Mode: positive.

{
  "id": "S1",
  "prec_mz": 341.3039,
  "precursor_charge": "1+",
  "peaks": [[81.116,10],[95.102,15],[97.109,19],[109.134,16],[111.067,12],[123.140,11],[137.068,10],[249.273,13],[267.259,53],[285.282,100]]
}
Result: Composition C21H41O3+; not identified further. This scan alone may not settle the call. Retention 62.5 min.

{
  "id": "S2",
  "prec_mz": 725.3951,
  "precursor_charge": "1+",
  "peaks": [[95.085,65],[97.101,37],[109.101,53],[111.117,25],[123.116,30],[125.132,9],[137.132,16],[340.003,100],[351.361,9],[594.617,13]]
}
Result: Small ions: 137.132 C10H17+, 125.132 C9H17+, 123.116 C9H15+, 111.117 C8H15+, 109.101 C8H13+, 97.101 C7H13+, 95.085 C7H11+. No formula scored well. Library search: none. Retention 63.6 min.

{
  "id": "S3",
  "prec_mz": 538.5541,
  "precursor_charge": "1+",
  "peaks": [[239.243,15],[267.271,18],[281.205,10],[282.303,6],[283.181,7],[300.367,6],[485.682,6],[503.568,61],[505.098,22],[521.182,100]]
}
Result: Ion formula probably C35H72NO2+. This scan alone may not settle the call. Some main peaks are unassigned, so the spectrum may be mixed. Retention 62.2 min.

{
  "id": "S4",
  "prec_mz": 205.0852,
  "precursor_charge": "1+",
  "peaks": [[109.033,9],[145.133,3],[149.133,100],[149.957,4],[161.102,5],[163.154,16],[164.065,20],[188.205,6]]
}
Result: Composition C12H13O3+; not identified further. This scan alone may not settle the call. Some main peaks are unassigned, so the spectrum may be mixed. Retention 62.7 min.

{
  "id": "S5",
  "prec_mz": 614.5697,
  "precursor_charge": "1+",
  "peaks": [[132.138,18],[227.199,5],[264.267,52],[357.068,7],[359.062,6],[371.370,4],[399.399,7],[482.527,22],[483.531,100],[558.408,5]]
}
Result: Ion formula probably C37H76NO5+. This scan alone may not settle the call. Retention 63.6 min.

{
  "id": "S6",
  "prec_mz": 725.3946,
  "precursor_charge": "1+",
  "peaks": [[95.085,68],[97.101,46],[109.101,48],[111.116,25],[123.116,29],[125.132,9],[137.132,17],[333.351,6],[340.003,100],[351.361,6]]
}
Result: Small ions: 137.132 C10H17+, 125.132 C9H17+, 123.116 C9H15+, 111.116 C8H15+, 109.101 C8H13+, 97.101 C7H13+, 95.085 C7H11+. No formula scored well. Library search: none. Retention 62.5 min.

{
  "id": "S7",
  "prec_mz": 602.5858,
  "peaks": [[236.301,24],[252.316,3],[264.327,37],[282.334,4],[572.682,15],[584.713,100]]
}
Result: Composition C40H76NO2+; not identified further. This scan alone may not settle the call. Some main peaks are unassigned, so the spectrum may be mixed. Retention 62.4 min.

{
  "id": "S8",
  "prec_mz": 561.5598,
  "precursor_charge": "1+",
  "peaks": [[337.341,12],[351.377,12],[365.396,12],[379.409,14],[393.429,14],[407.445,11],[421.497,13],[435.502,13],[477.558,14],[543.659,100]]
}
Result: Ion formula probably C38H73O2+. This scan alone may not settle the call. Some main peaks are unassigned, so the spectrum may be mixed. Retention 64.2 min.

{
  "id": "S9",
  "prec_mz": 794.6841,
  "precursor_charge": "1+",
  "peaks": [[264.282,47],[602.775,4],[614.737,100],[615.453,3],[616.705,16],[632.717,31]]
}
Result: Composition C48H92NO7+; not identified further. This scan alone may not settle the call. Some main peaks are unassigned, so the spectrum may be mixed. Retention 63.7 min.

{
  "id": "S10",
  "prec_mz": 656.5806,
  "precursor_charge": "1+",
  "peaks": [[262.329,3],[411.479,17],[439.474,100],[440.184,5],[467.516,17,"C32H67O+ loss of C7H11NO5"],[638.762,16]]
}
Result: Ion formula probably C39H78NO6+. Retention 64.6 min.

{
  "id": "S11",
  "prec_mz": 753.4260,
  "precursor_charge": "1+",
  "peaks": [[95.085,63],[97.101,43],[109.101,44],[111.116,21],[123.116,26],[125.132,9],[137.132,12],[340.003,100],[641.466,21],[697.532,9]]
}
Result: Small ions: 137.132 C10H17+, 125.132 C9H17+, 123.116 C9H15+, 111.116 C8H15+, 109.101 C8H13+, 97.101 C7H13+, 95.085 C7H11+. No formula scored well. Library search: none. Retention 64.4 min.

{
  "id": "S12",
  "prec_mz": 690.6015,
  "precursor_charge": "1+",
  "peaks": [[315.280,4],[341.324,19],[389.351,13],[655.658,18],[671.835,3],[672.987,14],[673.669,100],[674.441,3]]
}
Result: Likely inorganic or metal-containing ion. Retention 63.8 min.

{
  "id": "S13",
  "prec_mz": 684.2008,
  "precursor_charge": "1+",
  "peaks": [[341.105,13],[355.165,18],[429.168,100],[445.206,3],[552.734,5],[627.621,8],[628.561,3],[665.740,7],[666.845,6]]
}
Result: Likely siloxane background ion. This scan alone may not settle the call. Retention 62.6 min.

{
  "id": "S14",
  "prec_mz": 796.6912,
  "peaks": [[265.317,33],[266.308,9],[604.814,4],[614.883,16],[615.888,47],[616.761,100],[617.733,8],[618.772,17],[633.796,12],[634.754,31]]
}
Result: Ion formula probably C48H92NO7+. What was isolated is the M+2 isotope of that ion. Retention 63.9 min.

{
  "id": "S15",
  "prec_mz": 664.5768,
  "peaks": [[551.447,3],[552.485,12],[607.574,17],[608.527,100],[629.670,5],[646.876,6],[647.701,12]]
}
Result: Ion formula probably C41H76NO5+. What was isolated is the M+2 isotope of that ion. Retention 62.6 min.

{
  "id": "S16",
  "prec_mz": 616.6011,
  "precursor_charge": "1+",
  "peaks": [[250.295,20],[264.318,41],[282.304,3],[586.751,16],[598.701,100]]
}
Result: Composition C41H78NO2+; not identified further. This scan alone may not settle the call. Some main peaks are unassigned, so the spectrum may be mixed. Retention 63.2 min.

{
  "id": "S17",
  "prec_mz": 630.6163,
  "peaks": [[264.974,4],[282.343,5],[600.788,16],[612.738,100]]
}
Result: Composition C42H80NO2+; not identified further. This scan alone may not settle the call. Some main peaks are unassigned, so the spectrum may be mixed. Retention 64.1 min.

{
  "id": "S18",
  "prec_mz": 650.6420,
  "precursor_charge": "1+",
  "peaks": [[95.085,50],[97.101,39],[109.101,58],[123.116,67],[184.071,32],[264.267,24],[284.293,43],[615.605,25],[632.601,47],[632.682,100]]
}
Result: Precursor loses H2O + NH3 to 615.605. Small ions: 123.116 C9H15+, 109.101 C8H13+, 97.101 C7H13+, 95.085 C7H11+. No formula scored well. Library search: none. Retention 64.0 min.

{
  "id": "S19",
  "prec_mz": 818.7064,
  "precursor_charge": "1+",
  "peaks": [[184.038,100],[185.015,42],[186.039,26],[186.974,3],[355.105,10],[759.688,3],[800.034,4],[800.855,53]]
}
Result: Ion formula probably C46H97N3O6P+. This scan alone may not settle the call. Retention 64.6 min.

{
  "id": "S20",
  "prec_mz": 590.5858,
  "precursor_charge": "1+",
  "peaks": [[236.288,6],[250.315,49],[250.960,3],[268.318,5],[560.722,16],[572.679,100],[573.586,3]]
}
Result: Composition C39H76NO2+; not identified further. This scan alone may not settle the call. Some main peaks are unassigned, so the spectrum may be mixed. Retention 63.4 min.

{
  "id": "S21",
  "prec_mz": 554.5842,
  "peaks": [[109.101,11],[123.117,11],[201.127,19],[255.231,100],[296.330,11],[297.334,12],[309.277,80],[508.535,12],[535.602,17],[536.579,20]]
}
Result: Small ions: 123.117 C9H15+, 109.101 C8H13+. No formula scored well. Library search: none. Retention 63.3 min.

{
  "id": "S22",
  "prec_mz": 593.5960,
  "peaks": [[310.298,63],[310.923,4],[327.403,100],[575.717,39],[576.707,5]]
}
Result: Composition C38H77N2O2+; not identified further. This scan alone may not settle the call. Some main peaks are unassigned, so the spectrum may be mixed. Retention 63.1 min.

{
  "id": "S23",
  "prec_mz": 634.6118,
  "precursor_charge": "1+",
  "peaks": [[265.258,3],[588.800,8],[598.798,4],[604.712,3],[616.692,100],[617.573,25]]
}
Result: Composition C41H80NO3+; not identified further. This scan alone may not settle the call. Retention 63.3 min.

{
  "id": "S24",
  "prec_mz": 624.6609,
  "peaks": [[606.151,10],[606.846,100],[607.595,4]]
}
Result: Likely inorganic or metal-containing ion. This scan alone may not settle the call. Retention 64.7 min.

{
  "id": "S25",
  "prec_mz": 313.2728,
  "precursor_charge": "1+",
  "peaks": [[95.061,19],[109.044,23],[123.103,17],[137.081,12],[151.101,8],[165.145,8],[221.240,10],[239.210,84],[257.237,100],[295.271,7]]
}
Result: Ion formula probably C19H37O3+. This scan alone may not settle the call. Retention 63.8 min.

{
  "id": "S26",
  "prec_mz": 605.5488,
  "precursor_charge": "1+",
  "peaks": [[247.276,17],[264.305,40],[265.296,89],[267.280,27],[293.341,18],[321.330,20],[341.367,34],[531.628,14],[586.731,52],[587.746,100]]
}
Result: Composition C39H73O4+; not identified further. This scan alone may not settle the call. Retention 63.9 min.

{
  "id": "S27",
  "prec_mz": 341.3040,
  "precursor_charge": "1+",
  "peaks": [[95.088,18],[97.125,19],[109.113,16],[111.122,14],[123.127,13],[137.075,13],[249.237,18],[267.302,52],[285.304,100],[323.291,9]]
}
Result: Ion formula probably C21H41O3+. Retention 63.8 min.

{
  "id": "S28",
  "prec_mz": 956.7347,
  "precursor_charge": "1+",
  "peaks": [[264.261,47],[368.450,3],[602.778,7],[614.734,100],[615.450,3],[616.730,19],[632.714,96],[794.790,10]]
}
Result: Composition C54H102NO12+; not identified further. This scan alone may not settle the call. Retention 63.0 min.

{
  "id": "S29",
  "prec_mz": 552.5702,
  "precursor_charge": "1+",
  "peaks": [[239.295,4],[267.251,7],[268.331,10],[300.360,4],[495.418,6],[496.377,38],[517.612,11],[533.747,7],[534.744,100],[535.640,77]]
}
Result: Ion formula probably C36H74NO2+. This scan alone may not settle the call. Retention 63.0 min.

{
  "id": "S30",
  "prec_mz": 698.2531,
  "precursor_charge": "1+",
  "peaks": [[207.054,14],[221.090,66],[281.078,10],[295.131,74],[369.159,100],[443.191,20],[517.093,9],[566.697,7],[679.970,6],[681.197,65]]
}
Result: Likely siloxane background ion. This scan alone may not settle the call. Retention 63.8 min.

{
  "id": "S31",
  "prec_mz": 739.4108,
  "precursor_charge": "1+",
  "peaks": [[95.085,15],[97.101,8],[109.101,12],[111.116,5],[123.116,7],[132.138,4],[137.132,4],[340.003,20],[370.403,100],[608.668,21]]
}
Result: Small ions: 123.116 C9H15+, 111.116 C8H15+, 109.101 C8H13+, 97.101 C7H13+, 95.085 C7H11+. No formula scored well. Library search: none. Retention 63.7 min.

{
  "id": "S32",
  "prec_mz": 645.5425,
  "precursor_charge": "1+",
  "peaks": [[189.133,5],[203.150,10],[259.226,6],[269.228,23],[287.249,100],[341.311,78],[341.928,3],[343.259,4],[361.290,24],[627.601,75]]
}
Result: Composition C41H73O5+; not identified further. This scan alone may not settle the call. Some main peaks are unassigned, so the spectrum may be mixed. Retention 62.3 min.

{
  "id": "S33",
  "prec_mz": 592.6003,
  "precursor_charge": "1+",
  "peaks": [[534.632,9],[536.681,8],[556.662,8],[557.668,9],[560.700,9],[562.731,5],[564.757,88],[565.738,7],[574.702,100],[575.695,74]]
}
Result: Composition C39H78NO2+; not identified further. This scan alone may not settle the call. Retention 64.7 min.

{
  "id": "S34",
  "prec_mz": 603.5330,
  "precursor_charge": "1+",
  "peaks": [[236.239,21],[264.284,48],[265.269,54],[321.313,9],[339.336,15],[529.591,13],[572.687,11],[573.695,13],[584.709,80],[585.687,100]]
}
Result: Composition C39H71O4+; not identified further. This scan alone may not settle the call. Some main peaks are unassigned, so the spectrum may be mixed. Retention 62.3 min.

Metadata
Sample origin: Homo sapiens
Instrument: LTQ Orbitrap Velos
Study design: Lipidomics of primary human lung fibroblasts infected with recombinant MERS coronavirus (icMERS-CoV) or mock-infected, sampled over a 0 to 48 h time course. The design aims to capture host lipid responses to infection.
Time: 0 h
Material: primary lung fibroblasts
Method: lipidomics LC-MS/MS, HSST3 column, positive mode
Treatment: mock infection (control)
Project: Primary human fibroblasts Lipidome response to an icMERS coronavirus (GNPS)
